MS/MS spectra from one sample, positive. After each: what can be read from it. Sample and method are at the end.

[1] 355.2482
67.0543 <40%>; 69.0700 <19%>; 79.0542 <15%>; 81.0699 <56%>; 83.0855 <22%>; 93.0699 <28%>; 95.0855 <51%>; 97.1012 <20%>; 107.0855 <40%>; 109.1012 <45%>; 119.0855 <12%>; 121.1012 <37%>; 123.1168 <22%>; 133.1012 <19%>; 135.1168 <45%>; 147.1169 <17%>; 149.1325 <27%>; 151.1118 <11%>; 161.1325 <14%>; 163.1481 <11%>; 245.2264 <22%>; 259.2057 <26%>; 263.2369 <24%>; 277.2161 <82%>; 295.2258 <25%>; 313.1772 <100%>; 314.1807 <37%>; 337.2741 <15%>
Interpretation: C20H35O5+; most likely C20H34O5 as [M+H]+. No structure assigned. Observed at 373 s.
Peaks: 67.0543 C5H7+; 69.0700 C5H9+; 79.0542 C6H7+; 81.0699 C6H9+; 83.0855 C6H11+; 93.0699 C7H9+; 95.0855 C7H11+; 97.1012 C7H13+; 107.0855 C8H11+; 109.1012 C8H13+; 119.0855 C9H11+; 123.1168 C9H15+; 149.1325 C11H17+; 151.1118 C10H15O+; 161.1325 C12H17+; 163.1481 C12H19+; 245.2264 C18H29+; 259.2057 C18H27O+ loss of C2H8O4; 263.2369 C18H31O+ loss of C2H4O4; 277.2161 C18H29O2+ loss of C2H6O3

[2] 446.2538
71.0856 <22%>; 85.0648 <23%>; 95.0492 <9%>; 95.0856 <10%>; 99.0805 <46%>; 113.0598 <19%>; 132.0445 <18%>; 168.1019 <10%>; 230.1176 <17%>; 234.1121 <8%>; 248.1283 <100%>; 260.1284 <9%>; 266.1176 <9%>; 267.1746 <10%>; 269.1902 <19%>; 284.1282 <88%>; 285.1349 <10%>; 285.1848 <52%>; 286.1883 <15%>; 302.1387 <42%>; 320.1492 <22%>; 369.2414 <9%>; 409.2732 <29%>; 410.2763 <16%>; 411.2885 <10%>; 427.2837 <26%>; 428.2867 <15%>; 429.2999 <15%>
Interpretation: C25H36NO6+; most likely C25H35NO6 as [M+H]+. No structure assigned. Observed at 374 s.
Peaks: 71.0856 C5H11+; 85.0648 C5H9O+; 95.0492 C6H7O+; 95.0856 C7H11+; 99.0805 C6H11O+; 113.0598 C6H9O2+; 132.0445 C8H6NO+; 168.1019 C9H14NO2+; 230.1176 C14H16NO2+; 234.1121 C13H16NO3+; 248.1283 C14H18NO3+; 260.1284 C15H18NO3+; 267.1746 C19H23O+; 269.1902 C19H25O+; 284.1282 C17H18NO3+; 285.1848 C19H25O2+; 302.1387 C17H20NO4+; 320.1492 C17H22NO5+; 369.2414 C24H33O3+ loss of CH3NO3

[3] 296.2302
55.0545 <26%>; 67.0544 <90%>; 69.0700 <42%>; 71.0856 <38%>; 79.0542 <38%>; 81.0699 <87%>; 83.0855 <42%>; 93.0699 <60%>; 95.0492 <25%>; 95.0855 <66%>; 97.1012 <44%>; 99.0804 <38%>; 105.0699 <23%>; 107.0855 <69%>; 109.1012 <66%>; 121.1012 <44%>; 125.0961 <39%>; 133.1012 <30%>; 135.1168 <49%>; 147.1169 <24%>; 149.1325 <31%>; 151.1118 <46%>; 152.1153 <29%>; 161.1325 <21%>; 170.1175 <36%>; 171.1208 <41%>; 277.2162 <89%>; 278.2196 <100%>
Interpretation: C18H31O3+; most likely C18H30O3 as [M+H]+. No structure assigned. Likely class: Fatty Acyls. What was isolated is the M+1 isotope of that ion. Observed at 375 s.

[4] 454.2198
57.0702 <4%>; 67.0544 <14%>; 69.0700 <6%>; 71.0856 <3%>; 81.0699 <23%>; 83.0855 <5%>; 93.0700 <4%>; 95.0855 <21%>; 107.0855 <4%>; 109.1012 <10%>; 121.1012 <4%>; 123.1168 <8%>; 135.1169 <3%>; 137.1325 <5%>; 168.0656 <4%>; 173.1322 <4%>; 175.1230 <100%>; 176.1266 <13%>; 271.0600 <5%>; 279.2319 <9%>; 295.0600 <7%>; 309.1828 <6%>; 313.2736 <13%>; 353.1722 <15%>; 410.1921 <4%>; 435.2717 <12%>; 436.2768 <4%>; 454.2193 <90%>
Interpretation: C24H33NNaO6+; most likely C24H33NO6 as [M+Na]+. No structure assigned. Observed at 375 s.

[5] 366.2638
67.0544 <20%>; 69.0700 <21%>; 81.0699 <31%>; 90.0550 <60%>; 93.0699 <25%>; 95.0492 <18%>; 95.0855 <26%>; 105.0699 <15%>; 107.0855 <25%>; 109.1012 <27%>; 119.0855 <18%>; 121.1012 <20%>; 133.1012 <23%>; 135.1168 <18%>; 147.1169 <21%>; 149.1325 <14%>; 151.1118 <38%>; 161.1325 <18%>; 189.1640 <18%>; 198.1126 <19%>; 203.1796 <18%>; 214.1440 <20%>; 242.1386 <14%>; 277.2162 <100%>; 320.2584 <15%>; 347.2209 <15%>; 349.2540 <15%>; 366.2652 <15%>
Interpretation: Tentatively the lipid FA 18:3;O amide of alanine (C21H35NO4, [M+H]+). Observed at 375 s.
Peaks: 67.0544 C5H7+; 69.0700 C5H9+; 81.0699 C6H9+; 90.0550 C3H8NO2+; 93.0699 C7H9+; 95.0492 C6H7O+; 95.0855 C7H11+; 105.0699 C8H9+; 107.0855 C8H11+; 109.1012 C8H13+; 119.0855 C9H11+; 149.1325 C11H17+; 151.1118 C10H15O+; 161.1325 C12H17+; 189.1640 C14H21+; 198.1126 C10H16NO3+; 203.1796 C15H23+; 214.1440 C11H20NO3+; 242.1386 C12H20NO4+; 277.2162 C18H29O2+ loss of C3H7NO2; 320.2584 C20H34NO2+ loss of CH2O2; 366.2652 precursor

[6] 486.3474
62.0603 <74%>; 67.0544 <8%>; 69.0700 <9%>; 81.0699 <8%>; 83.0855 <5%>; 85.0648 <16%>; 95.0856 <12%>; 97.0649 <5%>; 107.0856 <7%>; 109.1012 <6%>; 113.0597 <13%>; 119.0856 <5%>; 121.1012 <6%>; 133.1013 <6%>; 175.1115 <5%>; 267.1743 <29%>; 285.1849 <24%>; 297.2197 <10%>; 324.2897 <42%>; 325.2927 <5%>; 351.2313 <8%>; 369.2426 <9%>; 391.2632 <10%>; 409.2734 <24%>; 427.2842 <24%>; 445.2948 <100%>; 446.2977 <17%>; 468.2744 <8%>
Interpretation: By mass alone: 113.0597 C6H9O2+, 109.1012 C8H13+, 107.0856 C8H11+, 97.0649 C6H9O+, 95.0856 C7H11+, 85.0648 C5H9O+, 81.0699 C6H9+, 69.0700 C5H9+, 67.0544 C5H7+, 62.0603 C2H8NO+. Observed at 375 s.

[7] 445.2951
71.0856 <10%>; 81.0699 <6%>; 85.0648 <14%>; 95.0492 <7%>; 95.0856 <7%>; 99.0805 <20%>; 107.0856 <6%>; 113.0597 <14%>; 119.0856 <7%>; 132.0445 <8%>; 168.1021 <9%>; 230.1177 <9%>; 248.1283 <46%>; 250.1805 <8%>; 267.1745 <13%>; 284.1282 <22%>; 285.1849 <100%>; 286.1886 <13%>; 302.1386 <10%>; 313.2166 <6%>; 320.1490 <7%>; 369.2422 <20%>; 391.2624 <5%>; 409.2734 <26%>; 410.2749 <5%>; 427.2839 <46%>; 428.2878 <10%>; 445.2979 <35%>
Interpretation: C27H41O5+; most likely C27H40O5 as [M+H]+. No structure assigned. Likely class: Steroids and steroid derivatives. Observed at 376 s.
Peaks: 71.0856 C5H11+; 81.0699 C6H9+; 85.0648 C5H9O+; 95.0492 C6H7O+; 95.0856 C7H11+; 99.0805 C6H11O+; 107.0856 C8H11+; 113.0597 C6H9O2+; 119.0856 C9H11+; 267.1745 C19H23O+; 285.1849 C19H25O2+; 313.2166 C21H29O2+; 369.2422 C24H33O3+ loss of C3H8O2; 391.2624 C27H35O2+ loss of 3 H2O; 409.2734 C27H37O3+ loss of 2 H2O; 427.2839 C27H39O4+ loss of H2O; 445.2979 precursor

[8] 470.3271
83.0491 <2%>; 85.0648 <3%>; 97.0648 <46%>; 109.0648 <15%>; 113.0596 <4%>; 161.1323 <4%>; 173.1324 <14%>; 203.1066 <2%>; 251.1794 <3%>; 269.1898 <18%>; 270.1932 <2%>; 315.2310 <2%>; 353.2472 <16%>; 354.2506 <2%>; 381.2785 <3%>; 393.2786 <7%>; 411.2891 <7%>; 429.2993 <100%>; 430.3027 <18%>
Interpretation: Ion formula probably C29H44NO4+. Another ion of the same compound would help confirm this. Observed at 377 s.
Peaks: 97.0648 C6H9O+; 109.0648 C7H9O+; 173.1324 C13H17+; 269.1898 C19H25O+; 353.2472 C24H33O2+; 393.2786 C27H37O2+ loss of C2H7NO2; 411.2891 C27H39O3+ loss of C2H5NO; 429.2993 C27H41O4+ loss of C2H3N

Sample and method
Organism: Alternaria
Instrument: Q Exactive
Method: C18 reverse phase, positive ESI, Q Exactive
Time: 3 weeks
Material: fungal culture extract
Extract: ethyl acetate
Study: Chemical and Genetic Fungal Diversity
